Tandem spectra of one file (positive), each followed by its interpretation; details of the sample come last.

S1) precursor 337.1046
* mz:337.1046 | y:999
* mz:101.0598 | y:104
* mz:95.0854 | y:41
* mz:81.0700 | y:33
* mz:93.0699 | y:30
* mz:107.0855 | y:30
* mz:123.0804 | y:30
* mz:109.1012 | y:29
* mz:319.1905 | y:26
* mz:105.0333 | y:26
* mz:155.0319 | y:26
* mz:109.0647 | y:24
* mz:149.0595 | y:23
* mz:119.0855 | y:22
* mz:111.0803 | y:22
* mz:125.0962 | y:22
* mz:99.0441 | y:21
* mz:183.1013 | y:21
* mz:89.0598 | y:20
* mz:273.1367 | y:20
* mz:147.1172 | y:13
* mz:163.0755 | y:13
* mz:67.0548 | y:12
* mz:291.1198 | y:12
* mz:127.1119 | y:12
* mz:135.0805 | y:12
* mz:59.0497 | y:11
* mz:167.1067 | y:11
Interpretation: Tentative composition C15H22KO6+. A better scan would help confirm this. Estimated probability 0.84. Elutes at 3.1 min.
Fragment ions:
59.0497 C3H7O+
67.0548 C5H7+
81.0700 C6H9+
89.0598 C4H9O2+
93.0699 C7H9+
95.0854 C7H11+
99.0441 C5H7O2+
101.0598 C5H9O2+
105.0333 C7H5O+
107.0855 C8H11+
109.0647 C7H9O+
109.1012 C8H13+
111.0803 C7H11O+
119.0855 C9H11+
123.0804 C8H11O+
125.0962 C8H13O+
127.1119 C8H15O+
135.0805 C9H11O+
147.1172 C11H15+ (loss of C4H7KO6)
149.0595 C9H9O2+ (loss of C6H13KO4)
163.0755 C10H11O2+ (loss of C5H11KO4)
167.1067 C10H15O2+ (loss of C5H7KO4)
183.1013 C10H15O3+ (loss of C5H7KO3)
337.1046 C15H22KO6+ (precursor)

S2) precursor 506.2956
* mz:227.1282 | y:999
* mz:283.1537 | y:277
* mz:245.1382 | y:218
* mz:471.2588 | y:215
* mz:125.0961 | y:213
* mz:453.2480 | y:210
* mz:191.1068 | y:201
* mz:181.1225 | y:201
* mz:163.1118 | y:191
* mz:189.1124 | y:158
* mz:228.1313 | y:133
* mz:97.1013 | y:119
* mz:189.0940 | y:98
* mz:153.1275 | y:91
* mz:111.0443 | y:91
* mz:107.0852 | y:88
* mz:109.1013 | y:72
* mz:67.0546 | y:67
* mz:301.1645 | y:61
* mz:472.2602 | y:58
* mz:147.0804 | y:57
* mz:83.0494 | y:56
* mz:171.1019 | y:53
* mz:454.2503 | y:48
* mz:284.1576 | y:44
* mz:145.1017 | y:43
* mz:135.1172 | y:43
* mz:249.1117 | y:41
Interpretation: C24H44NO10+; most likely C24H40O10 as [M+NH4]+. No structure assigned. Estimated probability 0.87. Elutes at 3.2 min.
Fragment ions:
67.0546 C5H7+
83.0494 C5H7O+
97.1013 C7H13+
107.0852 C8H11+
109.1013 C8H13+
111.0443 C6H7O2+
125.0961 C8H13O+
135.1172 C10H15+
145.1017 C11H13+
147.0804 C10H11O+
153.1275 C10H17O+
163.1118 C11H15O+
171.1019 C9H15O3+
181.1225 C11H17O2+
189.1124 C9H17O4+
191.1068 C12H15O2+
227.1282 C12H19O4+
245.1382 C12H21O5+
249.1117 C14H17O4+
283.1537 C15H23O5+
301.1645 C15H25O6+
453.2480 C24H37O8+ (loss of 2 H2O + NH3)
471.2588 C24H39O9+ (loss of H2O + NH3)

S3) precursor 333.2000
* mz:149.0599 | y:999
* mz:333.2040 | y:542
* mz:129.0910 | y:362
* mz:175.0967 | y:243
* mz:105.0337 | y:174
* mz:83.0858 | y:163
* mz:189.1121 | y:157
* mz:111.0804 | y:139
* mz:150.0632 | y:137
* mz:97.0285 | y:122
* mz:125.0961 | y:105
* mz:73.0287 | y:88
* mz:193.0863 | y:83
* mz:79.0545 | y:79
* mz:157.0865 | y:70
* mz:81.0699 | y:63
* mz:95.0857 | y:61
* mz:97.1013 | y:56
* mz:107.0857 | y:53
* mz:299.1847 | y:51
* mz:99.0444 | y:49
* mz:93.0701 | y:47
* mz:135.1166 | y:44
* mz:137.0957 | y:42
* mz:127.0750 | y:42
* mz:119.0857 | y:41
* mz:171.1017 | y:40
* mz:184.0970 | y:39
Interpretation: Small ions: 107.0857 C8H11+, 97.1013 C7H13+, 95.0857 C7H11+, 83.0858 C6H11+, 81.0699 C6H9+, 79.0545 C6H7+, 73.0287 C3H5O2+. Elutes at 3.2 min.

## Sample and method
Organism: Homo sapiens
Instrument: Q Exactive
Method: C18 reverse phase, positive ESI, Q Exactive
Material: oral cavity swab
Time: day 6
Extract: ethanol-water (9:1)
